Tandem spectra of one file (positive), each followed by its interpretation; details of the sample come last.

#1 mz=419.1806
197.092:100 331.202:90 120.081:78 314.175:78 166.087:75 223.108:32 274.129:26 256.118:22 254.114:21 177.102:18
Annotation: Best ion formula, uncertain: C21H27N2O7+. The call may need more than this one scan. It comes off at 182 s.
Fragment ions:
m/z 166.087 C9H12NO2+
m/z 177.102 C10H13N2O+
m/z 197.092 C9H13N2O3+
m/z 223.108 C11H15N2O3+
m/z 256.118 C12H18NO5+
m/z 274.129 C12H20NO6+
m/z 314.175 C19H24NO3+
m/z 331.202 C19H27N2O3+ loss of C2O4

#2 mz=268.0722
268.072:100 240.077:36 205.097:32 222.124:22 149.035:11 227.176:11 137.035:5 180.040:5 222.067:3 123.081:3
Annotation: Precursor loses CO to 240.077. By mass alone: 123.081 C8H11O+. It comes off at 188 s.

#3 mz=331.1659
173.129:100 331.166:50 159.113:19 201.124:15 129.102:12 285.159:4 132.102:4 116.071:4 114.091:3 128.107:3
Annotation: Tentative formulas, best first: C18H23N2O4+ (score 0.82, explains 85%). The first would be C18H22N2O4 as [M+H]+. If C18H23N2O4+: assigned ions: 285.159 C17H21N2O2+, 201.124 C9H17N2O3+, 173.129 C8H17N2O2+, 159.113 C7H15N2O2+, 132.102 C6H14NO2+. It comes off at 145 s.

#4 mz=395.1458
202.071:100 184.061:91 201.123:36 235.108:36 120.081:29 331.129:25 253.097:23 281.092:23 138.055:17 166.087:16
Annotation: Precursor loses CH2O2 + H2O to 331.129. Tentative formulas, best first: C18H23N2O8+ (score 0.70, explains 97%). The first would be C18H22N2O8 as [M+H]+. If C18H23N2O8+: fragment formulas: 331.129 C17H19N2O5+, 281.092 C16H13N2O3+, 253.097 C15H13N2O2+, 235.108 C12H15N2O3+, 202.071 C8H12NO5+, 201.123 C9H17N2O3+, 184.061 C8H10NO4+, 166.087 C9H12NO2+, 138.055 C7H8NO2+. It comes off at 187 s.

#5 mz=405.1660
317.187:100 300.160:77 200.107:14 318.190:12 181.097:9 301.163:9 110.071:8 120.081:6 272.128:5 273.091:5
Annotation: Best ion formula, uncertain: C20H25N2O7+. Another ion of the same compound would help confirm this. It comes off at 154 s.
Fragment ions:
m/z 181.097 C9H13N2O2+
m/z 200.107 C13H14NO+
m/z 272.128 C16H18NO3+
m/z 273.091 C19H13O2+
m/z 300.160 C18H22NO3+
m/z 317.187 C18H25N2O3+ loss of C2O4

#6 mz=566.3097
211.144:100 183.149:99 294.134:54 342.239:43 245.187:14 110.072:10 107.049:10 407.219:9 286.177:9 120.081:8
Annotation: By mass alone: 110.072 C5H8N3+, 107.049 C7H7O+. It comes off at 190 s.

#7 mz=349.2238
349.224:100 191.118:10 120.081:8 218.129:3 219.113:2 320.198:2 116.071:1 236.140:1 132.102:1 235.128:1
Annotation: Ion C18H29N4O3+, likely [M+H]+ of C18H28N4O3; structure open. It comes off at 175 s.
Fragment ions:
m/z 116.071 C5H10NO2+
m/z 132.102 C6H14NO2+
m/z 191.118 C11H15N2O+
m/z 218.129 C12H16N3O+
m/z 219.113 C12H15N2O2+
m/z 236.140 C12H18N3O2+
m/z 320.198 C17H26N3O3+ loss of CH3N
m/z 349.224 C18H29N4O3+ (precursor)

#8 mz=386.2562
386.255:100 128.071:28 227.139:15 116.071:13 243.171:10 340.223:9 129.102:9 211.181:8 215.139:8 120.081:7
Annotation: By mass alone: 128.071 C6H10NO2+, 116.071 C5H10NO2+. It comes off at 152 s.

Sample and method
Sample origin: Rhodococcus sp. OK519
MS platform: Q Exactive
Study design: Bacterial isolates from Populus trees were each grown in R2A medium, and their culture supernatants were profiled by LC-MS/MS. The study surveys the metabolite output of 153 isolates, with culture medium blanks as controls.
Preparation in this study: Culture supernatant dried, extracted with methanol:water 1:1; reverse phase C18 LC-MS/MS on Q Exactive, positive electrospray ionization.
Extract: methanol-water (1:1)
Material: culture supernatant
Strain: Rhodococcus sp. OK519
Method: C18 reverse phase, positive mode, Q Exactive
Medium: R2A
Dataset: Populus trees 153 microbial isolates
